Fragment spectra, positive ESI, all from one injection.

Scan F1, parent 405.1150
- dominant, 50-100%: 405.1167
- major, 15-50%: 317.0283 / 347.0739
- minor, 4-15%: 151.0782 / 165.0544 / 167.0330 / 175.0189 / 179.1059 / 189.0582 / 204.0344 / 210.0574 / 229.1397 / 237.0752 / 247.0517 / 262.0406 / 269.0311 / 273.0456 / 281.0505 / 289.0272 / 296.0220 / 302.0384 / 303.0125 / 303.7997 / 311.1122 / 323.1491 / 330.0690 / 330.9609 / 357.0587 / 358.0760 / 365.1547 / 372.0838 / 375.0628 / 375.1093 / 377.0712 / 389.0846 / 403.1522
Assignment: Tentative composition C20H21O9+. A better scan would help confirm this. tR 360 s.

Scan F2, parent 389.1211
- dominant, 50-100%: 389.1202 [precursor]
- major, 15-50%: 359.0743 [C18H15O8+ (C2H6 lost)]
- minor, 4-15%: 341.0604 / 374.0970
- trace, 0-4%: 163.0777 / 165.0537 [C9H9O3+] / 169.0086 / 171.0458 / 177.0528 [C10H9O3+] / 178.0591 / 192.9948 / 197.0048 / 202.8991 / 212.0327 / 282.9607 / 316.0485 / 321.7274 / 324.8639 / 327.0330 / 327.1281 / 329.0282 / 330.0749 / 331.0786 [C17H15O7+ (C3H6O lost)] / 331.1404 / 337.2257 / 339.9120 / 340.0594 / 342.0739 / 343.0839 / 344.0408 / 345.0951 [C18H17O7+ (C2H4O lost)] / 356.0965 / 360.0829 / 360.7323 / 373.0855 / 380.0939
Assignment: Ion C20H21O8+, likely [M+H]+ of C20H20O8; structure open. Likely class: Flavonoids. Estimated probability 0.86. tR 360 s.
Candidates for C20H20O8 [M+H]+, with the chance of each: 0.10 5-Demethylnobiletin, COc1ccc(-c2cc(=O)c3c(O)c(OC)c(OC)c(OC)c3o2)cc1OC; 0.08 UNII-8YB4C23QVN, COc1ccc(-c2cc(=O)c3c(OC)c(OC)c(O)c(OC)c3o2)cc1OC; 0.06 COc1ccc(-c2cc(=O)c3c(OC)c(OC)c(OC)c(O)c3o2)cc1OC; 0.03 4'-hydroxy-3',5,6,7,8-pentamethoxyflavone, COc1cc(-c2cc(=O)c3c(OC)c(OC)c(OC)c(OC)c3o2)ccc1O; 0.73 something else

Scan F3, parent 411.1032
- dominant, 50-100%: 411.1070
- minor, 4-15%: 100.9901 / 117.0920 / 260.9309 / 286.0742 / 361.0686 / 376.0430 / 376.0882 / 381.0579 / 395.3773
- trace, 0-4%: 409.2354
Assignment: The ion is C20H20NaO8+. A better scan would help confirm this. tR 363 s.

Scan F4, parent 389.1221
- dominant, 50-100%: 359.0744 [C18H15O8+ (C2H6 lost)] / 389.1217 [precursor]
- major, 15-50%: 341.0596 / 374.1006
- minor, 4-15%: 169.0081 / 177.0121 / 201.0534 [C12H9O3+] / 229.0458 / 230.0351 / 236.9248 / 243.0591 / 273.0465 / 284.9069 / 328.0576 / 331.0816 [C17H15O7+ (C3H6O lost)] / 351.0746 / 356.0890 / 357.0909 / 360.0740 / 372.2119 / 373.0963 / 374.0614
- trace, 0-4%: 124.0312 / 164.0786 / 197.0057 [C8H5O6+] / 198.0054 / 255.0599 / 299.0765 [C13H15O8+ (C7H6 lost)] / 314.0396 / 315.0464 [C16H11O7+ (C4H10O lost)] / 316.0577 / 342.0569 / 343.0441 / 349.9431 / 356.0508 / 375.0968
Assignment: Ion C20H21O8+, likely [M+H]+ of C20H20O8; structure open. Likely class: Flavonoids. A better scan would help confirm this. Estimated probability 0.89. tR 366 s.
Candidates for C20H20O8 [M+H]+, with the chance of each: 0.23 5-Demethylnobiletin, COc1ccc(-c2cc(=O)c3c(O)c(OC)c(OC)c(OC)c3o2)cc1OC; 0.06 COc1ccc(-c2cc(=O)c3c(OC)c(OC)c(OC)c(O)c3o2)cc1OC; 0.05 5-Hydroxyauranetin, COc1ccc(-c2oc3c(OC)c(OC)c(OC)c(O)c3c(=O)c2OC)cc1; 0.05 UNII-8YB4C23QVN, COc1ccc(-c2cc(=O)c3c(OC)c(OC)c(O)c(OC)c3o2)cc1OC; 0.61 something else

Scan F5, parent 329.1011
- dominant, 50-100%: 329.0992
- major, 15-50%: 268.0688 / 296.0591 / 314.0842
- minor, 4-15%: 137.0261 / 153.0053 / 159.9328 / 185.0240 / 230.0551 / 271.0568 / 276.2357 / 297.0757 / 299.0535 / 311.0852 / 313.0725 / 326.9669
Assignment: Ion C18H17O6+, likely [M+H]+ of C18H16O6; structure open. tR 369 s.

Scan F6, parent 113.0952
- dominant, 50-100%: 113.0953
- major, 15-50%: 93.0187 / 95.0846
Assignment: Ion C7H13O+, likely [M+H]+ of C7H12O; structure open. tR 370 s.

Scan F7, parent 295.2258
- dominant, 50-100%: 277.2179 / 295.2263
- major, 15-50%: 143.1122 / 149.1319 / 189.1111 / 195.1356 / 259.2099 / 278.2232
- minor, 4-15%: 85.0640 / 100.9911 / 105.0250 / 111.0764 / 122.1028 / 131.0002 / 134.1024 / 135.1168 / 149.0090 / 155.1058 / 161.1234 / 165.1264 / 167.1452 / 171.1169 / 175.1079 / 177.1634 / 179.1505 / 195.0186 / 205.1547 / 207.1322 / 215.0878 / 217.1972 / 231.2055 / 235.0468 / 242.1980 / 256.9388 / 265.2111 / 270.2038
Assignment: The ion is C18H31O3+. tR 374 s.

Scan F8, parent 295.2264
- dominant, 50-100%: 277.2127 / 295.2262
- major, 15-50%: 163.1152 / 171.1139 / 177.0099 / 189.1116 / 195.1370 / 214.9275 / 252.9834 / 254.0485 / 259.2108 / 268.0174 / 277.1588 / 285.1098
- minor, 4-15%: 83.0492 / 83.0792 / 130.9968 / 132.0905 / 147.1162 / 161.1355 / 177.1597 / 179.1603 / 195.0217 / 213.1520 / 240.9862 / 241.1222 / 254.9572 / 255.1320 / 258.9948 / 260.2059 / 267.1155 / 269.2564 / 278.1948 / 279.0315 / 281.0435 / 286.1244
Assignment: Tentative composition C18H31O3+. Some main peaks are unassigned, so the spectrum may be mixed. tR 376 s.

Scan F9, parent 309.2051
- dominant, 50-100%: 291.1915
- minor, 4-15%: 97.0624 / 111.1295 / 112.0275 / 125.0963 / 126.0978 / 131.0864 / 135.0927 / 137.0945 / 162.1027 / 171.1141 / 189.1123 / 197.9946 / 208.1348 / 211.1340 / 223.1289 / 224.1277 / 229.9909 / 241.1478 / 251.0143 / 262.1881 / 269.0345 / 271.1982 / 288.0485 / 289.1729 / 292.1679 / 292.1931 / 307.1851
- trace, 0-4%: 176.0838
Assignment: Tentative composition C18H29O4+. A better scan would help confirm this. tR 388 s.

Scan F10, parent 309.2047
- dominant, 50-100%: 291.1933 [C18H27O3+ (H2O lost)]
- major, 15-50%: 223.1337 [C13H19O3+ (C5H10O lost)] / 292.1974
- minor, 4-15%: 121.1014 [C9H13+] / 139.0370 [C7H7O3+] / 147.0759 / 161.0972 / 173.0117 / 178.1343 / 189.1125 [C9H17O4+] / 221.1971 / 245.1861 / 253.1353 / 255.1714 [C18H23O+ (3 H2O lost)] / 270.9504 / 291.1150 / 305.1609 / 309.2065 [precursor]
- trace, 0-4%: 83.0494 / 131.0858 / 132.0934 / 136.0759 / 184.9330 / 185.0976 / 198.0150 / 202.0320 / 215.1442 / 227.1499 / 252.0797 / 260.1186 / 265.1992 / 279.0899 / 289.1617 / 293.1973 / 299.1478 / 307.1728
Assignment: Ion C18H29O4+, likely [M+H]+ of C18H28O4; structure open. A better scan would help confirm this. Estimated probability 0.73. tR 388 s.

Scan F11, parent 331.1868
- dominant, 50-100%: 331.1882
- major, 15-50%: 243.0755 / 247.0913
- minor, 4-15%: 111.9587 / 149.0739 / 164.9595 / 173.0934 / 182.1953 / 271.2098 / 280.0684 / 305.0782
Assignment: Tentative composition C18H28NaO4+. This ion alone may not settle the call. tR 389 s.

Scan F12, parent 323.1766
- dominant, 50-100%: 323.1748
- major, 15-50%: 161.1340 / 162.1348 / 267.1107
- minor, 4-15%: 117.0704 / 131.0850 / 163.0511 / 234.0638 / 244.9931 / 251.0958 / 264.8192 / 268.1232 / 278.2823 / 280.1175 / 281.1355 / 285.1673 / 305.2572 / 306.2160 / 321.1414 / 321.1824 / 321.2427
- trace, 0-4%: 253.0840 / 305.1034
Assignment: The ion is C20H23N2O2+. A better scan would help confirm this. tR 402 s.

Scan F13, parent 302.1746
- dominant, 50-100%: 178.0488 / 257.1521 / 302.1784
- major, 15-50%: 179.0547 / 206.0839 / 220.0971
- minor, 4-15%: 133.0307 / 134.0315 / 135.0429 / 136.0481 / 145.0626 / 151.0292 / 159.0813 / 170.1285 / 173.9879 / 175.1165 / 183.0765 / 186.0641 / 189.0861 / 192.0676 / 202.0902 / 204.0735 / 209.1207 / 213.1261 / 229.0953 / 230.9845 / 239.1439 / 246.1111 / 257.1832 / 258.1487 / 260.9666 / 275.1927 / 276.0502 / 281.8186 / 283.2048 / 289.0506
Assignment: Losses from the precursor: CH3NO to 257.1521, C4H8 to 246.1111. Ranked ion formulas (unconfirmed): C18H24NO3+ (51% of fragment height). Top candidate: [M+H]+ of C18H23NO3. Under C18H24NO3+: assigned ions: 258.1487 C16H20NO2+, 257.1521 C17H21O2+, 246.1111 C14H16NO3+, 239.1439 C17H19O+, 220.0971 C12H14NO3+, 213.1261 C15H17O+, 178.0488 C9H8NO3+, 159.0813 C11H11O+, 135.0429 C8H7O2+. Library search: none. tR 404 s.

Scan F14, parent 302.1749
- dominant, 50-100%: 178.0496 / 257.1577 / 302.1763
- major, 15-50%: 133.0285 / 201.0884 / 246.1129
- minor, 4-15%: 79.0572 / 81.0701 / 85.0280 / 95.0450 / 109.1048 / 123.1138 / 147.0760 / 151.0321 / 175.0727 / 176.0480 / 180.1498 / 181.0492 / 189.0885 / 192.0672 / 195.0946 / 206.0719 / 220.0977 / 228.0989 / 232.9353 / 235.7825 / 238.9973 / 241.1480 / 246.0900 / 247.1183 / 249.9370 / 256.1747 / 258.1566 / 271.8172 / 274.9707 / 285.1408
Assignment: Tentative composition C18H24NO3+. A better scan would help confirm this. tR 404 s.

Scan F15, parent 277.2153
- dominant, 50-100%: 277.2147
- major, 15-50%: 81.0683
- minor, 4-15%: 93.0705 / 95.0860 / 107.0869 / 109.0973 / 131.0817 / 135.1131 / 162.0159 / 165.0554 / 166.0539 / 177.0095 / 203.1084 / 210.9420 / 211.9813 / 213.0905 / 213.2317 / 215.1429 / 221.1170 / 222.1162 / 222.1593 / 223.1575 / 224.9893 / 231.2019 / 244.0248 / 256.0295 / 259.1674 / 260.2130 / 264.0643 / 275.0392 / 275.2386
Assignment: Tentative composition C18H29O2+. tR 407 s.

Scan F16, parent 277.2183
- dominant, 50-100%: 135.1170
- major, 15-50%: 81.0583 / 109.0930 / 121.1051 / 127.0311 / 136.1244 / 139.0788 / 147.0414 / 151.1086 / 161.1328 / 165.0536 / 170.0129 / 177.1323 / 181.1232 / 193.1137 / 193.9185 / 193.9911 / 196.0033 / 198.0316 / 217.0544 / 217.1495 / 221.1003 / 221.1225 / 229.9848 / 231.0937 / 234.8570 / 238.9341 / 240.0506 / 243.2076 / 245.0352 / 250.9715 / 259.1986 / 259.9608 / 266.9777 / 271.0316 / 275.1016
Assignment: The ion is C18H29O2+. A better scan would help confirm this. tR 408 s.

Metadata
Source: Citrus sinensis
Instrument: maXis 4G
Sample metadata: extract: ethanol (100%); material: leaf
Title: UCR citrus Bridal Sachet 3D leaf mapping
